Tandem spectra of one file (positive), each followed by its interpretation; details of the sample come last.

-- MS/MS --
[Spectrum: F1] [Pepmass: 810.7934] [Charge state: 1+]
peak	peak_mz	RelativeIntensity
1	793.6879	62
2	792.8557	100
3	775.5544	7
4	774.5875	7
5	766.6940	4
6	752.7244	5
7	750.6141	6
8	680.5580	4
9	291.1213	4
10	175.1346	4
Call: Ion formula probably C51H104NO5+. Much of the strong signal is not assigned to this ion. tR 1738 s.

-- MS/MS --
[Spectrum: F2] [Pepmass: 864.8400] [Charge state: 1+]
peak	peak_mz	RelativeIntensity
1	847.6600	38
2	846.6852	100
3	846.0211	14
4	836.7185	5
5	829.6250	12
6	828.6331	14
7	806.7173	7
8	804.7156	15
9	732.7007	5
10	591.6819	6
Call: Ion formula probably C55H110NO5+. A better scan would help confirm this. tR 1762 s.

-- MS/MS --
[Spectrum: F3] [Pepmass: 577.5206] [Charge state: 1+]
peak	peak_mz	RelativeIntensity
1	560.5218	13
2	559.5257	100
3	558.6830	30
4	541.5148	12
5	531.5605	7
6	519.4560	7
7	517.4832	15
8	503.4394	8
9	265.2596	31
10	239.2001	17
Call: The ion is C37H69O4+. A better scan would help confirm this. Much of the strong signal is not assigned to this ion. tR 1765 s.

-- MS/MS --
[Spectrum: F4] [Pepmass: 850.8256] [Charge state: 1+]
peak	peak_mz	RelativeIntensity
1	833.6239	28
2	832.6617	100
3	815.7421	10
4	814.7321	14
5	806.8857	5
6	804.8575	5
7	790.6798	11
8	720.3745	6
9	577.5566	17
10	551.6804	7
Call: Ion formula probably C54H108NO5+. tR 1751 s.

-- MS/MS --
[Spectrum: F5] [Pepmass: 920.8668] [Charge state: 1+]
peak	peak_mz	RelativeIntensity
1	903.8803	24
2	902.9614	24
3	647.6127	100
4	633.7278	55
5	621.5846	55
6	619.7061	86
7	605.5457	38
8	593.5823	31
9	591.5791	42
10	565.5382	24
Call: Fragment formulas: 633.7278 C45H93+, 621.5846 C40H77O4+. The ion is C58H114NO6+. tR 1757 s.

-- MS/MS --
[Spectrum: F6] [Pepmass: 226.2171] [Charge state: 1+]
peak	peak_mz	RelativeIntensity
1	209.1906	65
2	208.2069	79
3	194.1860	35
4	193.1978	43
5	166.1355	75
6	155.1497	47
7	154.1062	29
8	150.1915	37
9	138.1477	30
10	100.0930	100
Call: Main product ions: 209.1906 C14H25O+, 208.2069 C14H26N+. Ion formula probably C14H28NO+. Much of the strong signal is not assigned to this ion. tR 1736 s.

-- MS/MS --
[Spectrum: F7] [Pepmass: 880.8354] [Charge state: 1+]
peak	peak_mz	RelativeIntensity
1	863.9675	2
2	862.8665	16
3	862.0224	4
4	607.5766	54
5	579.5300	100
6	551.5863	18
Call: The ion is C55H110NO6+. tR 1755 s.

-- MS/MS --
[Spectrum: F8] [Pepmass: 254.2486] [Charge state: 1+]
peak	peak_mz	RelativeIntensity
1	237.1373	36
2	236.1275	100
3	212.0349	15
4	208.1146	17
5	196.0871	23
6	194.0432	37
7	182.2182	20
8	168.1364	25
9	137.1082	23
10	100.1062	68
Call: Unassigned. tR 1783 s.

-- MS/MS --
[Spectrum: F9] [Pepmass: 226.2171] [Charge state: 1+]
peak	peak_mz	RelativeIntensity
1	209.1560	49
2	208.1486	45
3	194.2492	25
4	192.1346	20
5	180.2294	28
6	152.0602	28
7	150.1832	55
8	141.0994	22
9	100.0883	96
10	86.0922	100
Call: Ion formula probably C14H28NO+. Much of the strong signal is not assigned to this ion. tR 1782 s.

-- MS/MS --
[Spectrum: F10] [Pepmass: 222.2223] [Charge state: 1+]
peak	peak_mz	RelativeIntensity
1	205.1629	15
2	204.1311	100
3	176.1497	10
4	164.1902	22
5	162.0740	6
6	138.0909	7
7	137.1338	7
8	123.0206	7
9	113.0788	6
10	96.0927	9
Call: Ion formula probably C15H28N+. A better scan would help confirm this. Much of the strong signal is not assigned to this ion. tR 1748 s.

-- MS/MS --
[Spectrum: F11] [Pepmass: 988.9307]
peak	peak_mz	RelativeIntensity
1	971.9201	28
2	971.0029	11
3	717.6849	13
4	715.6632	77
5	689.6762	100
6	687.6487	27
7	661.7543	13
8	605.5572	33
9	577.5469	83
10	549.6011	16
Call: Assigned ions: 715.6632 C47H87O4+, 687.6487 C42H87O6+, 549.6011 C38H77O+. The ion is C63H122NO6+. Class: Glycerolipids. Confidence 0.95. tR 1792 s.

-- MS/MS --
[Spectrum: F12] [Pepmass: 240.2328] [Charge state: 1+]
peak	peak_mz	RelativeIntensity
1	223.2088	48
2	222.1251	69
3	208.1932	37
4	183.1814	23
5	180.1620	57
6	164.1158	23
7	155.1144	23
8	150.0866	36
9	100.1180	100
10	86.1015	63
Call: Ion formula probably C15H30NO+. Much of the strong signal is not assigned to this ion. tR 1789 s.

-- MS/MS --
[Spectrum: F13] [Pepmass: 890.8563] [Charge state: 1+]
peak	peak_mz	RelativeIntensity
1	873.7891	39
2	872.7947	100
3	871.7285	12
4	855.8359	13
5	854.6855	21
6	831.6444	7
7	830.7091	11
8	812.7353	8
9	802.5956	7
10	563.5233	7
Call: Ion formula probably C57H112NO5+. Much of the strong signal is not assigned to this ion. tR 1761 s.

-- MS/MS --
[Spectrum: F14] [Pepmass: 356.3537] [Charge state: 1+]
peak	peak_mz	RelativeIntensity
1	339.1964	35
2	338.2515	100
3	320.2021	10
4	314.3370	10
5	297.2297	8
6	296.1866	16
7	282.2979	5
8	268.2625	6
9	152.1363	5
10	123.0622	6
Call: Ion formula probably C22H46NO2+. Much of the strong signal is not assigned to this ion. tR 1780 s.

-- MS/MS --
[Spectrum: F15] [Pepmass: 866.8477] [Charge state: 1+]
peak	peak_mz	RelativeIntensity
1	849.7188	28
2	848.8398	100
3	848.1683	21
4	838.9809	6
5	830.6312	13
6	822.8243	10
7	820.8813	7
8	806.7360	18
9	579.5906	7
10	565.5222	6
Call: Ion formula probably C55H110NO5+. What was isolated is the M+2 isotope of that ion. tR 1764 s.

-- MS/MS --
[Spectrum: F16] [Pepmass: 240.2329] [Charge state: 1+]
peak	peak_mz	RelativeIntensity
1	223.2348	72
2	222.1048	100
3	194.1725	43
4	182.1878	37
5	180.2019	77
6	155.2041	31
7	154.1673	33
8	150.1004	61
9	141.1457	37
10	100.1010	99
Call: Ion formula probably C15H30NO+. Much of the strong signal is not assigned to this ion. tR 1759 s.

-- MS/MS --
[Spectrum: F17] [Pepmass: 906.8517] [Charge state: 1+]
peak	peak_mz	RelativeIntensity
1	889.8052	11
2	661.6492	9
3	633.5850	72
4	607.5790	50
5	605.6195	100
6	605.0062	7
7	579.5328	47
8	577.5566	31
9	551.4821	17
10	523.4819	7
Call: Fragment formulas: 633.5850 C41H77O4+, 577.5566 C38H73O3+. The ion is C57H112NO6+. tR 1744 s.

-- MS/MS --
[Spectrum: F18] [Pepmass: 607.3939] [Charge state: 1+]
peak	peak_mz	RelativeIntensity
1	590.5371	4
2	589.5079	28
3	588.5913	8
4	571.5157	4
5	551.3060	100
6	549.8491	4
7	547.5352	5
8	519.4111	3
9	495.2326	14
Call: Ion formula probably C38H56O4P+. A better scan would help confirm this. Much of the strong signal is not assigned to this ion. tR 1780 s.

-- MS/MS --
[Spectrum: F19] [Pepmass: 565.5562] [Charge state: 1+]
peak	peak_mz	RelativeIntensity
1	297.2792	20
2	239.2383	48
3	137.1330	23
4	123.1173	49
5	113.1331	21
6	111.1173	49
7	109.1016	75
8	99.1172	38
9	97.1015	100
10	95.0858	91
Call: Candidate ion formulas, none certain: C37H73O3+, score 0.83. If right, neutral C37H72O3, [M+H]+. Assuming C37H73O3+: fragment formulas: 97.1015 C7H13+, 95.0858 C7H11+. tR 1741 s.

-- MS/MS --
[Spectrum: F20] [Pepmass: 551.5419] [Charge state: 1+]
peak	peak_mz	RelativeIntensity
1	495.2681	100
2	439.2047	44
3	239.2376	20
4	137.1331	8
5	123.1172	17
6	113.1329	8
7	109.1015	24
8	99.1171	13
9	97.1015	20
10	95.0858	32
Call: By mass alone: 137.1331 C10H17+, 123.1172 C9H15+, 113.1329 C8H17+, 109.1015 C8H13+, 99.1171 C7H15+, 97.1015 C7H13+, 95.0858 C7H11+. tR 1752 s.

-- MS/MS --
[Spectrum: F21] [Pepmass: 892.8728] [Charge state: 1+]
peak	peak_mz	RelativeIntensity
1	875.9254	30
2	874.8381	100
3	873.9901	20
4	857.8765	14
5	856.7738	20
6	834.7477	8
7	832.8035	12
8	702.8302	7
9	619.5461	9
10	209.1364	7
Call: Ion formula probably C57H114NO5+. tR 1791 s.

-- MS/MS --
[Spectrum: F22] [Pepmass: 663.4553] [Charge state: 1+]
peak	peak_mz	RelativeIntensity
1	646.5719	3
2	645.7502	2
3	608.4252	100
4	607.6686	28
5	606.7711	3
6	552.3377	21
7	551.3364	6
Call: The ion is C42H64O4P+. A better scan would help confirm this. tR 1767 s.

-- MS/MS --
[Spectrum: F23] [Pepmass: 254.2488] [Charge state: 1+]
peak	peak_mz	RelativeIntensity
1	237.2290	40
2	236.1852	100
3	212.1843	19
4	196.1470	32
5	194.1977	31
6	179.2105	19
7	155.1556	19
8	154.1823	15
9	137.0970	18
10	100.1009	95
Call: No confident match or formula. tR 1753 s.

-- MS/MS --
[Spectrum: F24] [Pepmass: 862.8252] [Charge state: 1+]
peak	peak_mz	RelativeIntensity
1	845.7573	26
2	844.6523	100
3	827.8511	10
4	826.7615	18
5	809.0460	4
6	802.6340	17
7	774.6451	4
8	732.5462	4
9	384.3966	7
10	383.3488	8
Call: Ion formula probably C55H108NO5+. A better scan would help confirm this. Much of the strong signal is not assigned to this ion. tR 1756 s.

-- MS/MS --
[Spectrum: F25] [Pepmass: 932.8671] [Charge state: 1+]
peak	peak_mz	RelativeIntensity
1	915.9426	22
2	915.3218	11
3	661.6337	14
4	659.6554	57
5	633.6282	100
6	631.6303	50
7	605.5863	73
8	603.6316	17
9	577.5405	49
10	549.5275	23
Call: Fragments: 605.5863 C40H77O3+, 549.5275 C36H69O3+. The ion is C59H114NO6+. tR 1742 s.

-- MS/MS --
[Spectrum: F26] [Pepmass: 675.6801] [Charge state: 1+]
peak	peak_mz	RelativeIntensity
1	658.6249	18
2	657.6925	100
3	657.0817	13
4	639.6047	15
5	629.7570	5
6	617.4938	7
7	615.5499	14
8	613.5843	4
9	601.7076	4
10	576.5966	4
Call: Reads as inorganic or metal-containing ion. Confidence 0.65. tR 1742 s.

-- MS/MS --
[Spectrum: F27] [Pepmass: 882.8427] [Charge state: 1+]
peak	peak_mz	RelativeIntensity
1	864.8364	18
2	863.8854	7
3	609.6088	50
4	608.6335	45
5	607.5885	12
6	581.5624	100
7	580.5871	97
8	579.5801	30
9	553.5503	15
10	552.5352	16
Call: Ion formula probably C55H110NO6+. What was isolated is the M+2 isotope of that ion. tR 1749 s.

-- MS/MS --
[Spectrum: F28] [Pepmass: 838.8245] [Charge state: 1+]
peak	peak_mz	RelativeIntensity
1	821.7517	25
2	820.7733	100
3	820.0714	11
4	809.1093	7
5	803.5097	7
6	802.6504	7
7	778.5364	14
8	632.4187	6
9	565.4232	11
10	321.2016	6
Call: Ion formula probably C53H108NO5+. A better scan would help confirm this. tR 1767 s.

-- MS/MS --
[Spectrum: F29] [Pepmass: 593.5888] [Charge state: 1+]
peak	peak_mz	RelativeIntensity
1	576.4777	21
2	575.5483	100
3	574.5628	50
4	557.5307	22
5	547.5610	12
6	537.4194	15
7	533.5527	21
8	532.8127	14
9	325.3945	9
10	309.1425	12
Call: Ion formula probably C39H77O3+. A better scan would help confirm this. Much of the strong signal is not assigned to this ion. tR 1794 s.

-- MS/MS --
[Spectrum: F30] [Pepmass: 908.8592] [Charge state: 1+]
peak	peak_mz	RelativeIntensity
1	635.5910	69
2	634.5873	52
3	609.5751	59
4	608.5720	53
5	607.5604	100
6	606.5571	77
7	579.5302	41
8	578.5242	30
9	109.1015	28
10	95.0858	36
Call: The ion is C57H112NO6+. What was isolated is the M+2 isotope of that ion. tR 1746 s.

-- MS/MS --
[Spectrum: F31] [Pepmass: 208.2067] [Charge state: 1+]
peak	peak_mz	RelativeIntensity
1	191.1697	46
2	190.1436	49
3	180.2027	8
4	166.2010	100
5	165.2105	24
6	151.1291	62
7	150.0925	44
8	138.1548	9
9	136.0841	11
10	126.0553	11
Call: Ion formula probably C14H26N+. Much of the strong signal is not assigned to this ion. tR 1790 s.

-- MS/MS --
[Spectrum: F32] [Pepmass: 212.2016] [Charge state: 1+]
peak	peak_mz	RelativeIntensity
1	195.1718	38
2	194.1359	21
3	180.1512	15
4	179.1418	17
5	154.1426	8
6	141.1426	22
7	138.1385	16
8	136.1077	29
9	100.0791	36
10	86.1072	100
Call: Ion formula probably C13H26NO+. Much of the strong signal is not assigned to this ion. tR 1763 s.

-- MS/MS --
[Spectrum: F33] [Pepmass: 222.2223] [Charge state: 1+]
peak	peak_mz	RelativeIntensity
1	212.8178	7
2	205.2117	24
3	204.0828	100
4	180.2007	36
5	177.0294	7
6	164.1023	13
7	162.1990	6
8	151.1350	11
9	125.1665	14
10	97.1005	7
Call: Ion formula probably C15H28N+. Much of the strong signal is not assigned to this ion. tR 1792 s.

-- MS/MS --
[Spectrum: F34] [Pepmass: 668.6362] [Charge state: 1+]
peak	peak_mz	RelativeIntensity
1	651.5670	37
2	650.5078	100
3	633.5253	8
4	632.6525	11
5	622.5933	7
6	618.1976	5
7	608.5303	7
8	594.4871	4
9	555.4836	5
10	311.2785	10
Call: Ion formula probably C45H82NO2+. A better scan would help confirm this. tR 1743 s.

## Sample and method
Organism: Homo sapiens
Acquired on: LTQ Orbitrap Velos
Treatment: mock infection
Strain: HEK293T-ACE2
Time: 24 h
Material: cells
Study: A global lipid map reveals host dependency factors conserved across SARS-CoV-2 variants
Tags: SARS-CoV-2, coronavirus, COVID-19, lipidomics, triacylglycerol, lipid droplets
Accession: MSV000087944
